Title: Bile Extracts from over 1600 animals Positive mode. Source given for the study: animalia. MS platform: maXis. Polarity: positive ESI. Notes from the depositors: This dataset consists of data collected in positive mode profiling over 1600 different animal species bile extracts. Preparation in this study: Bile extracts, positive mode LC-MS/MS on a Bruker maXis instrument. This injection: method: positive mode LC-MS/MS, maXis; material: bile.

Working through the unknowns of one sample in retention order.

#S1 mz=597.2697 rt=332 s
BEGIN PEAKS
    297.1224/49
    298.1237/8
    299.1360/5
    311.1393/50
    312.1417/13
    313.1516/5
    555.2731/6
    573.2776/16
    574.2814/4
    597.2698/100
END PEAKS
C34H37N4O6+; most likely C34H36N4O6 as [M+H]+. No structure assigned. Likely class: Tetrapyrroles and derivatives. Confidence 0.87.
Structure candidates for C34H36N4O6 [M+H]+, most likely first: C=CC1=C(C)C(C=c2[nH]c(=Cc3[nH]c(C=C4NC(=O)C(C)=C4C=C)c(C)c3CCC(=O)O)c(CCC(=O)OC)c2C)=NC1=O (in silico) (5%); C=CC1=C(C)C(C=c2[nH]c(=Cc3[nH]c(C=C4NC(=O)C(C)=C4C=C)c(C)c3CCC(=O)OC)c(CCC(=O)O)c2C)=NC1=O (in silico) (5%); none of these (90%)
Annotated peaks: 597.2698: precursor; 311.1393: C18H19N2O3+; 297.1224: C17H17N2O3+

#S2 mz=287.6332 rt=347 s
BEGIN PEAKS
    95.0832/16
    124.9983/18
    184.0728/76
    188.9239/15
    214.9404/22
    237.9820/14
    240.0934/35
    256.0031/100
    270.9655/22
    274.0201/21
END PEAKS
No formula scored well. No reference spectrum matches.

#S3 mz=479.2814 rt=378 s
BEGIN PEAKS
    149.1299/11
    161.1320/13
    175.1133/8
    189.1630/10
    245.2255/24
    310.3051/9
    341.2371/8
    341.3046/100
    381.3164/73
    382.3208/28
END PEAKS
Tentative composition C27H43O5S+. Another ion of the same compound would help confirm this. Confidence 0.55.
Annotated peaks: 381.3164: C27H41O+ loss of H2O4S; 245.2255: C18H29+; 189.1630: C14H21+; 175.1133: C9H19OS+; 161.1320: C12H17+
